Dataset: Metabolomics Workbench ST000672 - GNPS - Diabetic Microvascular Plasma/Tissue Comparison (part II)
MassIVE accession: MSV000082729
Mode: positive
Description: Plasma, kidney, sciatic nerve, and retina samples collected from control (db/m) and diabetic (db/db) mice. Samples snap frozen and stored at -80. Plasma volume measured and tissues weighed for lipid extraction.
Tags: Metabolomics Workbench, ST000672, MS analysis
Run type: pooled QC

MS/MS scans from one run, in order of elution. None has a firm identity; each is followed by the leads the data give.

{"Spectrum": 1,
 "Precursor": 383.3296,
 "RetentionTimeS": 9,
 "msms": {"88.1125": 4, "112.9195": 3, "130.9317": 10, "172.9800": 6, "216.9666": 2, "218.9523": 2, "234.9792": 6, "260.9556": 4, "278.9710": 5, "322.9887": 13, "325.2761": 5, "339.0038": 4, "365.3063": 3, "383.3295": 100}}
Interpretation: Small ions: 88.1125 C5H14N+.

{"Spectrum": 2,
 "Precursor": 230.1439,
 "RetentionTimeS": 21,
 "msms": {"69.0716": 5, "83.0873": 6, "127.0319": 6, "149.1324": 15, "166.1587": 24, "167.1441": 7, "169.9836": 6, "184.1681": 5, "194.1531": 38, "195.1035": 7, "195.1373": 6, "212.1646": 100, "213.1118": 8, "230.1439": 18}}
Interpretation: Small ions: 167.1441 C11H19O+, 166.1587 C11H20N+.

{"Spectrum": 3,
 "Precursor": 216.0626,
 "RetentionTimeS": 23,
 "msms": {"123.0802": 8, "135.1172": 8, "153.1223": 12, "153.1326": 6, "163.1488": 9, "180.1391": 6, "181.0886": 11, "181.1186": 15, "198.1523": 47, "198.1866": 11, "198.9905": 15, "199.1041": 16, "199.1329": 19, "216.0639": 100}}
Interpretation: No confident match or formula.

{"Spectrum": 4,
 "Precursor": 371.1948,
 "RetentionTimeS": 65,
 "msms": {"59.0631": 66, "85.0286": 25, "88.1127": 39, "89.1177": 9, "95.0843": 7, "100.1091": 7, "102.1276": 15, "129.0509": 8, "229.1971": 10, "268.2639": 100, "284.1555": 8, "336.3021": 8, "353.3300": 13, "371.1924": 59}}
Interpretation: Small ions: 102.1276 C6H16N+, 88.1127 C5H14N+, 85.0286 C4H5O2+.

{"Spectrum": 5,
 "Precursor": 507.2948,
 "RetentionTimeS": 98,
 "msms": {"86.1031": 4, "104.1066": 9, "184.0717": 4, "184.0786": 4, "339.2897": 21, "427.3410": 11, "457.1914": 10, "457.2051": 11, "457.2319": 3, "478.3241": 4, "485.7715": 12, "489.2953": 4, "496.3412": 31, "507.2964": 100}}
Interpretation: Neutral losses: SO3 to 427.3410. Small ions: 104.1066 C5H14NO+. Possible markers: 104.1066 (choline).

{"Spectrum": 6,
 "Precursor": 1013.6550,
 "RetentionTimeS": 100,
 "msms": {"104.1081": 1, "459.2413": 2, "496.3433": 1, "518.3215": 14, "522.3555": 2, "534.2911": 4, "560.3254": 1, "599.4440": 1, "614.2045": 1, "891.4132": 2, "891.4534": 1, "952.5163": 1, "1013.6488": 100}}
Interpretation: Tentatively the lipid LPC 16:0 (C24H50NO7P, [2M+Na]+). Another ion of the same compound would help confirm this.
Peaks:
  104.1081 C5H14NO+
  1013.6488 C48H100N2NaO14P2+ precursor

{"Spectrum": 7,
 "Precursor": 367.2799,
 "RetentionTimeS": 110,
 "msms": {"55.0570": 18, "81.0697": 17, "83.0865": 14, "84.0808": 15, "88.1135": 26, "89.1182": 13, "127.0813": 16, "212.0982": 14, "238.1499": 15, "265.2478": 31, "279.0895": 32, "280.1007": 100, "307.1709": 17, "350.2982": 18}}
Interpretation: Small ions: 84.0808 C5H10N+, 83.0865 C6H11+, 81.0697 C6H9+.

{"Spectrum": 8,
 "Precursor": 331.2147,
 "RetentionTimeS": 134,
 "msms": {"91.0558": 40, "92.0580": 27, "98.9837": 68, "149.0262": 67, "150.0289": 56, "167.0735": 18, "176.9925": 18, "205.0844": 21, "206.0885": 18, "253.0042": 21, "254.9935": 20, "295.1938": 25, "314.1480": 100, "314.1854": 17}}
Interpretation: Neutral losses: 2 H2O to 295.1938.

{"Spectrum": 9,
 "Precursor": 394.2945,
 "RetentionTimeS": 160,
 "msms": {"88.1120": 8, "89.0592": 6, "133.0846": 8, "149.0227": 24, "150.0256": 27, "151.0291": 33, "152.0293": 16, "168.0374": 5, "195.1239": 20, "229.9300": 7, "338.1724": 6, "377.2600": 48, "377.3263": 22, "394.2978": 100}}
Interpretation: Small ions: 89.0592 C4H9O2+, 88.1120 C5H14N+.

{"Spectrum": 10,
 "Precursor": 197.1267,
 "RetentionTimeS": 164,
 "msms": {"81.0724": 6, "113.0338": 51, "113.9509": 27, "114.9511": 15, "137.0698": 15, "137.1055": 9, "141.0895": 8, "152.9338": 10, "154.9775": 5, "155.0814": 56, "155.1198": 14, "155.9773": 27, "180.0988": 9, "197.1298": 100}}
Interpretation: Ion formula probably C10H17N2O2+. The call may need more than this one scan.

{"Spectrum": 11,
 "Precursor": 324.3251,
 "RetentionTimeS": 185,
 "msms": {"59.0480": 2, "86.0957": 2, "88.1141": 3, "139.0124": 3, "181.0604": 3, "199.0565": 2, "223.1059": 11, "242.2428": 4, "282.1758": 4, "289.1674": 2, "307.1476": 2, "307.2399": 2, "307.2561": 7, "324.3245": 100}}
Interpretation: Small ions: 86.0957 C5H12N+. Possible markers: 86.0957 (leucine or isoleucine immonium).

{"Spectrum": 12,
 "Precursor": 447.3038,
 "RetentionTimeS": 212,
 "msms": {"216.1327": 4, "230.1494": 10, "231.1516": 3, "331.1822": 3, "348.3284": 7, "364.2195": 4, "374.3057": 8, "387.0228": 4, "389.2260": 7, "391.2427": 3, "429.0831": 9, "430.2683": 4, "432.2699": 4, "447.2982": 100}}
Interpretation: Neutral losses: C4H8 to 391.2427.

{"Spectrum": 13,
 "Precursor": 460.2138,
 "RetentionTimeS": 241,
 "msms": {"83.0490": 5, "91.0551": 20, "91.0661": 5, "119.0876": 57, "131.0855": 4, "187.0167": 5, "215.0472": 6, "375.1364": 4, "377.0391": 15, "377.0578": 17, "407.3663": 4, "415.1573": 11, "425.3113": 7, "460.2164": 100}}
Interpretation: Neutral losses: C2H7N to 415.1573. Small ions: 131.0855 C10H11+, 91.0551 C7H7+. Possible markers: 91.0551 (benzyl or tropylium).

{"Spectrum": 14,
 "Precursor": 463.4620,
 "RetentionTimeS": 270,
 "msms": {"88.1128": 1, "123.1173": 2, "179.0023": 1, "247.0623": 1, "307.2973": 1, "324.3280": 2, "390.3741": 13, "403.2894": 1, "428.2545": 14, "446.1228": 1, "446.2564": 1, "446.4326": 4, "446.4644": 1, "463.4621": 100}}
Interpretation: Small ions: 123.1173 C9H15+, 88.1128 C5H14N+.

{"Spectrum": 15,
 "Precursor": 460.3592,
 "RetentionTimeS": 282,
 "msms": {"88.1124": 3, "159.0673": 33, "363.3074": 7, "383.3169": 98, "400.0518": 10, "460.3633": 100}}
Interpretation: Ion formula probably C25H50NO6+. A better scan would help confirm this.
Peaks:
  159.0673 C10H9NO+•
  383.3169 C23H43O4+ (C2H7NO2 lost)
  460.3633 C25H50NO6+ precursor

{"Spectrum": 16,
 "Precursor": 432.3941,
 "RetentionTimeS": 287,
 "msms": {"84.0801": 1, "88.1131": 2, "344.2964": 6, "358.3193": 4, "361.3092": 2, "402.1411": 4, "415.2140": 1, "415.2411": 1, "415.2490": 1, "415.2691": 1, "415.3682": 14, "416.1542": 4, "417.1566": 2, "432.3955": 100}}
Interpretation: Ion formula probably C27H50N3O+.
Peaks:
  84.0801 C5H10N+
  88.1131 C5H14N+
  344.2964 C23H38NO+ (C4H12N2 lost)
  361.3092 C22H39N3O+•
  415.3682 C27H47N2O+ (NH3 lost)
  432.3955 C27H50N3O+ precursor

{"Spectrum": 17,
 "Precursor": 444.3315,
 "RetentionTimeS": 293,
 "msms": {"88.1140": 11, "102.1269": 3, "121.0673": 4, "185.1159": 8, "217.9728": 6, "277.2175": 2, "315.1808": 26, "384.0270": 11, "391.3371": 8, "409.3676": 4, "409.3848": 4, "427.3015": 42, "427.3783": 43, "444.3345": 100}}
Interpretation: Ion formula probably C24H46NO6+. The call may need more than this one scan.

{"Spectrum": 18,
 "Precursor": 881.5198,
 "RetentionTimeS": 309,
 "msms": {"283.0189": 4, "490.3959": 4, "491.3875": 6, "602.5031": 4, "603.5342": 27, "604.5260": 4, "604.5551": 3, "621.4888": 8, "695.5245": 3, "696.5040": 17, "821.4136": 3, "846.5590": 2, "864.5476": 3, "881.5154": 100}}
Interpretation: Ion formula probably C45H79NaO13P+. A better scan would help confirm this.
Peaks:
  283.0189 C6H13NaO9P+
  881.5154 C45H79NaO13P+ precursor

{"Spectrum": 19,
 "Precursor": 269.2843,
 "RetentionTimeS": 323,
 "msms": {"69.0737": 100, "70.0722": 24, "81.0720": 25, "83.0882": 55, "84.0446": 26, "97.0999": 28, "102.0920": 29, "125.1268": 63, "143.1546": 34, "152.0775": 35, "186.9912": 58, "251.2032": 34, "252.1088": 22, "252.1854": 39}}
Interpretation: Ion formula probably C18H37O+.

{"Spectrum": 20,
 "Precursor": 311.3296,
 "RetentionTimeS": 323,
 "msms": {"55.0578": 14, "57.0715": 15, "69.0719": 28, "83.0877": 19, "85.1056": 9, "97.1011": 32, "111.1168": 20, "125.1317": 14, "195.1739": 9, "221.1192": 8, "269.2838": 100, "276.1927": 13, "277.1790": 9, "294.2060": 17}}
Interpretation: Ion formula probably C21H43O+.
Peaks:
  97.1011 C7H13+
  111.1168 C8H15+
  125.1317 C9H17+
  269.2838 C18H37O+ (C3H6 lost)

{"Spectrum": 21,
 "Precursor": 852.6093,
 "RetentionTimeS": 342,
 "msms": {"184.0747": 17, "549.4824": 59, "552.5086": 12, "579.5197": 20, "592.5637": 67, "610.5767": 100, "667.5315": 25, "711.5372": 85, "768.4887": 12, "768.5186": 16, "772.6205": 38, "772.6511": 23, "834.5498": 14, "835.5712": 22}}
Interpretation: Tentatively the lipid PC 40:5;O (C48H86NO9P, [M+H]+). A better scan would help confirm this.
Peaks:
  592.5637 C38H74NO3+
  610.5767 C38H76NO4+
  768.5186 C42H75NO9P+ (C6H12 lost)

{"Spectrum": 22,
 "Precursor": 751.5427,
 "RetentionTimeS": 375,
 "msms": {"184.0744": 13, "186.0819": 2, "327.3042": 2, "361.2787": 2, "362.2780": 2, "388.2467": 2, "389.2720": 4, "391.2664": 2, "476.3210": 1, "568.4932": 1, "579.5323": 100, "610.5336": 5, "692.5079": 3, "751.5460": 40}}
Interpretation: Ion formula probably C40H80O10P+.
Peaks:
  184.0744 C9H12O4+•
  579.5323 C37H71O4+
  751.5460 C40H80O10P+ precursor

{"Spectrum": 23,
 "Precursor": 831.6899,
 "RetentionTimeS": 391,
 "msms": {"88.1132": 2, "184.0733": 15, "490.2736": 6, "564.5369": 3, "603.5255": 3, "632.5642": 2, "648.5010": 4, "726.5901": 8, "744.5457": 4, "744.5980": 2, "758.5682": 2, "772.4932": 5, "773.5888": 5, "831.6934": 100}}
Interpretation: Small ions: 88.1132 C5H14N+.

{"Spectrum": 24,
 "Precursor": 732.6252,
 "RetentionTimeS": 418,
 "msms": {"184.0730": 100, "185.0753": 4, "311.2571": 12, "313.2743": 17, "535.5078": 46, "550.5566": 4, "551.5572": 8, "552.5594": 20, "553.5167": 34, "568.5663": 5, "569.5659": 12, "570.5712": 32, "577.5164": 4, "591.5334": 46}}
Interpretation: Neutral losses: C6H10O5 to 570.5712. Formula candidates: C42H87NO6P+ (90% of fragment height).

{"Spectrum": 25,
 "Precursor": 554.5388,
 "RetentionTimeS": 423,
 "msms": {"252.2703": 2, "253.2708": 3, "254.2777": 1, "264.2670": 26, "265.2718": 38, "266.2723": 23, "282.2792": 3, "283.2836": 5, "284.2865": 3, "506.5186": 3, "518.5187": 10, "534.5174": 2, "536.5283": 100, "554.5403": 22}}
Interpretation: Neutral losses: H2O to 536.5283, 2 H2O to 518.5187.

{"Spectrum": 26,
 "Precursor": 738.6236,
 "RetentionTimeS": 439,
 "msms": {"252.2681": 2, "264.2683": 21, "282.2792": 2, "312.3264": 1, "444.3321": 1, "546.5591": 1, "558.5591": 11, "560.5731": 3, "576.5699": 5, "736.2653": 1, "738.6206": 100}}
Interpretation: Probably HexCer 38:1;O2, C44H85NO8, as [M+H-H2O]+.
Peaks:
  252.2681 C17H34N+
  264.2683 C18H34N+
  282.2792 C18H36NO+
  546.5591 C37H72NO+
  558.5591 C38H72NO+
  560.5731 C38H74NO+
  576.5699 C38H74NO2+
  738.6206 C44H84NO7+ precursor

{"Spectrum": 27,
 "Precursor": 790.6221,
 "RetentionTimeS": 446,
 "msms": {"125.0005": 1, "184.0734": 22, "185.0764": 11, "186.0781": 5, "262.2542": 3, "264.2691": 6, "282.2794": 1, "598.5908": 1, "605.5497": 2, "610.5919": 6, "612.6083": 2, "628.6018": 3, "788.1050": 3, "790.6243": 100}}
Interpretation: Probably PC 36:1, C44H86NO8P, as [M+H]+. The selected precursor is its M+2 isotope peak.

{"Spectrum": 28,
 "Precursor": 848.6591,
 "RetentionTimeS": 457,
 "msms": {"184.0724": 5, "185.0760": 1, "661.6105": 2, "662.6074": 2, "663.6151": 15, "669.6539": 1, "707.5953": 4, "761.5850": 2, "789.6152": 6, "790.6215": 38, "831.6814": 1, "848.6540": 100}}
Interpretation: Ion formula C48H91NNaO9+; adduct and structure open. Another ion of the same compound would help confirm this.

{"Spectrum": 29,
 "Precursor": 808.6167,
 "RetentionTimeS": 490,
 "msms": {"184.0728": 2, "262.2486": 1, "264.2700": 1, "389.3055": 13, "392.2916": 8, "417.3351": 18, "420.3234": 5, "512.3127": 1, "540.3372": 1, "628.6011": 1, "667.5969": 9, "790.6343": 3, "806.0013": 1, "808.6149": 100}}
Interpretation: Neutral losses: C2H8NO4P to 667.5969. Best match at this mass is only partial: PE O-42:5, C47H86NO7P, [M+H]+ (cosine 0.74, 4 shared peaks). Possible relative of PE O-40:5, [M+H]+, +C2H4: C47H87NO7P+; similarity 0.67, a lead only.
